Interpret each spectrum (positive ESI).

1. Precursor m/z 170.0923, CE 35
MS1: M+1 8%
41.038 ... 2; 42.034 ... 4; 56.049 ... 8 "C3H6N+ loss of C4H6N2O2"; 59.060 ... 5 "C2H7N2+ loss of C5H5NO2"; 68.049 ... 21 "C4H6N+ loss of C3H6N2O2"; 81.044 ... 6 "C4H5N2+ loss of C3H7NO2"; 82.065 ... 2; 83.060 ... 30 "C4H7N2+ loss of C3H5NO2"; 95.060 ... 23 "C5H7N2+ loss of C2H5NO2"; 96.068 ... 100; 97.076 ... 22 "C5H9N2+ loss of C2H3NO2"; 109.076 ... 40 "C6H9N2+ loss of CH3NO2"; 124.087 ... 41 "C6H10N3+ loss of CH2O2"; 125.071 ... 4; 126.102 ... 9 "C6H12N3+ loss of CO2"; 170.092 ... 17 "C7H12N3O2+ precursor"
Tentatively 3-methylhistidine, Cn1cncc1CC(N)C(=O)O (C7H11N3O2, [M+H]+). Observed at 9.0 min.
Chance of each structure for C7H11N3O2 [M+H]+: 3-methylhistidine, Cn1cncc1CC(N)C(=O)O, p=57%; 1-Methyl-L-histidine, Cn1cnc(CC(N)C(=O)O)c1, p=19%; other, p=24%

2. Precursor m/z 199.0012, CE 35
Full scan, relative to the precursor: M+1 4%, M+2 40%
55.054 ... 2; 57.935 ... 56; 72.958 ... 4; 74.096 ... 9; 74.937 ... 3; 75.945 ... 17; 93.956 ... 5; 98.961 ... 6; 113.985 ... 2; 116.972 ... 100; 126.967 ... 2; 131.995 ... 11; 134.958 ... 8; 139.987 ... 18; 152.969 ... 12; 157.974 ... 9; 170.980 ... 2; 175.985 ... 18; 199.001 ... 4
Likely inorganic or metal-containing ion. Observed at 9.0 min.

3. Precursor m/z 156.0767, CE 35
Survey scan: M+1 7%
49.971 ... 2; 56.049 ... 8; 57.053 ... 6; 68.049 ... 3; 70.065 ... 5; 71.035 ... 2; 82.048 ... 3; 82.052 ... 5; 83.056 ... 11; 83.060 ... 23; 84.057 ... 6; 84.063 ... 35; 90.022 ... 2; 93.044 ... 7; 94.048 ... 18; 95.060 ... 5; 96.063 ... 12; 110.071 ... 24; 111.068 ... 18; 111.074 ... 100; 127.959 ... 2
The ion is C6H10N3O2+. Much of the strong signal is not assigned to this ion. Observed at 9.0 min.

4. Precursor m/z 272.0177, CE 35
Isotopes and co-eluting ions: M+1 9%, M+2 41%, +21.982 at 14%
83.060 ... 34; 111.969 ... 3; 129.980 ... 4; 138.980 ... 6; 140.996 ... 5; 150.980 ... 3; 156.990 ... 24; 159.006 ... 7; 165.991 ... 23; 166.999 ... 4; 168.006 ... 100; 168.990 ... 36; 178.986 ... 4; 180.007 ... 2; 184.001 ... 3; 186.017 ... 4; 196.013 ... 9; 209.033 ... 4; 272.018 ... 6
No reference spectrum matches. Formula: undetermined. Observed at 8.9 min.

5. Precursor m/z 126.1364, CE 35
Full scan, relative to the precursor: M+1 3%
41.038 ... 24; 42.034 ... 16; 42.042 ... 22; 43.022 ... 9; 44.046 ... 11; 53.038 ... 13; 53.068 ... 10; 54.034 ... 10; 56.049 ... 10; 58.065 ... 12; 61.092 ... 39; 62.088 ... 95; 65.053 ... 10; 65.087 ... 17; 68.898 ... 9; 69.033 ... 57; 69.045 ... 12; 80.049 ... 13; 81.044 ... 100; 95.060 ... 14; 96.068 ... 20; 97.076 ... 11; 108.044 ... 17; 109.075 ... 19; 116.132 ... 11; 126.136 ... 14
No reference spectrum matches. Formula: undetermined. Observed at 9.0 min.

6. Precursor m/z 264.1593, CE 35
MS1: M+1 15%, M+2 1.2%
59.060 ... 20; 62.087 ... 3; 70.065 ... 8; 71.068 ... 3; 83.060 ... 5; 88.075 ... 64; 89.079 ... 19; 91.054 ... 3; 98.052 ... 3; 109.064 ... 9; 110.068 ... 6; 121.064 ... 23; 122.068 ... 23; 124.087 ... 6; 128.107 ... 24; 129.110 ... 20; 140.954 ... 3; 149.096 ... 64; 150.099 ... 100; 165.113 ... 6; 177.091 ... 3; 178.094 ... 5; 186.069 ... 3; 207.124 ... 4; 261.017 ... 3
Ion C15H22NO3+, likely [M+H]+ of C15H21NO3; structure open. Much of the strong signal is not assigned to this ion. Observed at 9.0 min.

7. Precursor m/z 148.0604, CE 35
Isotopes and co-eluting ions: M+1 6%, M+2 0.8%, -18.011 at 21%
45.938 ... 14; 56.049 ... 19 "C3H6N+ loss of C2H4O4"; 74.909 ... 17; 79.949 ... 15; 84.044 ... 100 "C4H6NO+ loss of CH2O2 + H2O"
Ion C5H10NO4+, likely [M+H]+ of C5H9NO4; structure open. Observed at 9.0 min.
Chance of each structure for C5H9NO4 [M+H]+: glutamic acid, NC(CCC(=O)O)C(=O)O, p=44%; 4-Hydroxyglutamate semialdehyde, NC(CC(O)C=O)C(=O)O, p=7%; other, p=49%

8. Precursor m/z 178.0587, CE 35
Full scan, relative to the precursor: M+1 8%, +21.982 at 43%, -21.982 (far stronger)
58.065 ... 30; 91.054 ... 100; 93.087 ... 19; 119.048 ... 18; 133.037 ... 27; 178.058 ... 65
Tentative composition C6H9N3NaO2+. Observed at 9.0 min.

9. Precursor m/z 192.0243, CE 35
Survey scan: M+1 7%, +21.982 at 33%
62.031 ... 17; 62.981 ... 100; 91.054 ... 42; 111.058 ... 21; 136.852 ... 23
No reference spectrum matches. Formula: undetermined. Mass differences fit C5H7NO3 to 62.981. Observed at 9.0 min.

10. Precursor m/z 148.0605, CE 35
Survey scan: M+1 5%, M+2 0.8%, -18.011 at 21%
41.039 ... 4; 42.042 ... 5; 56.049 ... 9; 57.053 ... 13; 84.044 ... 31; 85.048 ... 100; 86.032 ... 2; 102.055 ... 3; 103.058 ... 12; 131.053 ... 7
The ion is C5H10NO4+. Much of the strong signal is not assigned to this ion. Observed at 8.9 min.

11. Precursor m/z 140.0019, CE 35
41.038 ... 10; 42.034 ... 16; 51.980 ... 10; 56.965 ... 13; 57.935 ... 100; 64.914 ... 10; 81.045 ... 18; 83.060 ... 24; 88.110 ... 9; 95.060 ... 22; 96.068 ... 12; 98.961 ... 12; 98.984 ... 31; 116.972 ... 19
Likely inorganic or metal-containing ion. Observed at 9.0 min.

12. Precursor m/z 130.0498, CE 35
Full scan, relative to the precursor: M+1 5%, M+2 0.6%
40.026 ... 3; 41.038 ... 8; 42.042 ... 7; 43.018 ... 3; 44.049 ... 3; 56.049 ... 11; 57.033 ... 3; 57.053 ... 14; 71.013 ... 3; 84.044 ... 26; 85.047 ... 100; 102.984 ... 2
The ion is C5H8NO3+. Much of the strong signal is not assigned to this ion. Observed at 9.0 min.

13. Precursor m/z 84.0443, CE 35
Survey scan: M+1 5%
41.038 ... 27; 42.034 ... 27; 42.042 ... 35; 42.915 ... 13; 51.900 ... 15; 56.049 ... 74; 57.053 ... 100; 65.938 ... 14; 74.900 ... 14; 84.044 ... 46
Tentative composition C4H6NO+. Possibly formed in the source. Much of the strong signal is not assigned to this ion. Observed at 9.0 min.

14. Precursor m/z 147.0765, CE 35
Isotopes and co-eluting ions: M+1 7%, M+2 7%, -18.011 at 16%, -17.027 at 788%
56.049 ... 14 "C3H6N+ loss of C2H5NO3"; 64.927 ... 6; 73.964 ... 3; 84.044 ... 100 "C4H6NO+ loss of CH5NO2"; 84.081 ... 10; 130.049 ... 14 "C5H8NO3+ loss of NH3"
Tentatively Glutamine, NC(=O)CCC(N)C(=O)O (C5H10N2O3, [M+H]+). Observed at 9.0 min.
Chance of each structure for C5H10N2O3 [M+H]+: Glutamine, NC(=O)CCC(N)C(=O)O, p=66%; other, p=34%

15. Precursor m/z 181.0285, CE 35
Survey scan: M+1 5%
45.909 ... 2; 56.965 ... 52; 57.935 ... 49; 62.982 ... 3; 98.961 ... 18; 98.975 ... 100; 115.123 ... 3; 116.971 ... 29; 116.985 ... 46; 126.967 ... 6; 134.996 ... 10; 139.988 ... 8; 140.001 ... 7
Likely inorganic or metal-containing ion. Observed at 8.9 min.

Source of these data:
Sample origin: Homo sapiens
Acquired on: Thermo Orbitrap Fusion Lumos Tribrid
Sample: method: HILIC positive; material: bone marrow serum; time: day 28 after CAR T infusion; clinical group: leukemia, long-term responder to CD19 CAR T therapy; treatment: CD19 CAR T cell therapy; sample source: Bone marrow serum
Dataset: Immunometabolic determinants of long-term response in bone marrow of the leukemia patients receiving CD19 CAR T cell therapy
